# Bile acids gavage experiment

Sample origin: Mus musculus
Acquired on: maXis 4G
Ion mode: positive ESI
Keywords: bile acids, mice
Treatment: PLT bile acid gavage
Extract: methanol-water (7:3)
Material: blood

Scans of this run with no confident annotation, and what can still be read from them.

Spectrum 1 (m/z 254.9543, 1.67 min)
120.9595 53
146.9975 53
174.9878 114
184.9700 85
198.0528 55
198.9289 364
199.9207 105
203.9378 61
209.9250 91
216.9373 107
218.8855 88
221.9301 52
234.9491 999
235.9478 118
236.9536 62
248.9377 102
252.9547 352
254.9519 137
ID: Reads as inorganic or metal-containing ion.

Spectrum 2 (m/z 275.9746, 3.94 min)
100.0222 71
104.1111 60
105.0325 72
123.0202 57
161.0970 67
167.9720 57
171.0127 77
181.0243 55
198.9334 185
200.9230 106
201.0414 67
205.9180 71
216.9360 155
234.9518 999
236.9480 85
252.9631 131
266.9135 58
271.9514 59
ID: Reads as inorganic or metal-containing ion.

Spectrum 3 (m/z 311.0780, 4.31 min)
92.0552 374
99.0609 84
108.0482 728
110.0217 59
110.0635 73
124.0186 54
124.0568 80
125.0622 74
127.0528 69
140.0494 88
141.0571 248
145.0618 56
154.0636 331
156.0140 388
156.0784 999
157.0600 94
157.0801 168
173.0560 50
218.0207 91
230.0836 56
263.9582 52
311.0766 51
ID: Likely Sulfadimethoxine, COc1cc(NS(=O)(=O)c2ccc(N)cc2)nc(OC)n1 (C12H14N4O4S, [M+H]+).
Peak formulas, by exact mass: 173.0560 C6H9N2O4+ | 157.0600 C6H9N2O3+ | 145.0618 C5H9N2O3+ | 141.0571 C10H7N+• | 108.0482 C3H10NOS+
Candidates for C12H14N4O4S [M+H]+, with the chance of each: Sulfadimethoxine, COc1cc(NS(=O)(=O)c2ccc(N)cc2)nc(OC)n1 0.77 | Sulfadoxine, COc1ncnc(NS(=O)(=O)c2ccc(N)cc2)c1OC 0.08 | sulphamoprine, COc1cc(OC)nc(NS(=O)(=O)c2ccc(N)cc2)n1 0.07 | not listed 0.08

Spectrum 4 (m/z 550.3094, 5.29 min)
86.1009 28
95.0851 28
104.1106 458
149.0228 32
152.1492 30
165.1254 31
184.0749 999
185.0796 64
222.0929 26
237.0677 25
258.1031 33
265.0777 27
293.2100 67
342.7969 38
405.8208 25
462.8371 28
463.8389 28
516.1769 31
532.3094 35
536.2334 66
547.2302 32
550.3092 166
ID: Ion C26H49NO9P+, likely [M+H]+ of C26H48NO9P; structure open. A better scan would help confirm this.
Peak formulas, by exact mass: 550.3092 precursor | 293.2100 C18H29O3+

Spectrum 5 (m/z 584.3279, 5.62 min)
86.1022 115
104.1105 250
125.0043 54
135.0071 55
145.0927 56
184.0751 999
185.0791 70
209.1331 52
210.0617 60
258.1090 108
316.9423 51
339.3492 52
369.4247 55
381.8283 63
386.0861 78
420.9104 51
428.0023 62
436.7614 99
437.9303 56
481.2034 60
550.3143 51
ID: A weak lead: PC 22:5, C30H50NO8P, [M+H]+. A better scan would help confirm this.
Peak formulas, by exact mass: 258.1090 C8H21NO6P+ | 209.1331 C16H17+

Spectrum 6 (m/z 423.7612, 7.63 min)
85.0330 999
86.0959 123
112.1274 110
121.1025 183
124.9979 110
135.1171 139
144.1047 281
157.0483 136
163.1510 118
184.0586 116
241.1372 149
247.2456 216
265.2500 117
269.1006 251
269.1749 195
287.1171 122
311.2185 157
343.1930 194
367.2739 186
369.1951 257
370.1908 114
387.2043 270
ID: Unknown.

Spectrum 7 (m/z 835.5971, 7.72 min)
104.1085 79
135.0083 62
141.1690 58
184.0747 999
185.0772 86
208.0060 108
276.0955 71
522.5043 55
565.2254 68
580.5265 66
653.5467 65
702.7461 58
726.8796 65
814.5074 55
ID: Best ion formula, uncertain: C47H84N2O8P+. A better scan would help confirm this.
Peak formulas, by exact mass: 522.5043 C37H64N+

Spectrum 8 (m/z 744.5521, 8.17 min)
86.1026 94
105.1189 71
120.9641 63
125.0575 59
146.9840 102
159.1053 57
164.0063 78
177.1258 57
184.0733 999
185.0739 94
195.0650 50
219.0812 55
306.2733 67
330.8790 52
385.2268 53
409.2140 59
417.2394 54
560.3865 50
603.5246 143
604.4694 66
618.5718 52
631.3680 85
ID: Ion C41H79NO8P+, likely [M+H]+ of C41H78NO8P; structure open.
Peak formulas, by exact mass: 604.4694 C33H67NO6P+ | 417.2394 C21H38O6P+ | 219.0812 C16H11O+ | 195.0650 C10H11O4+ | 146.9840 C4H4O4P+
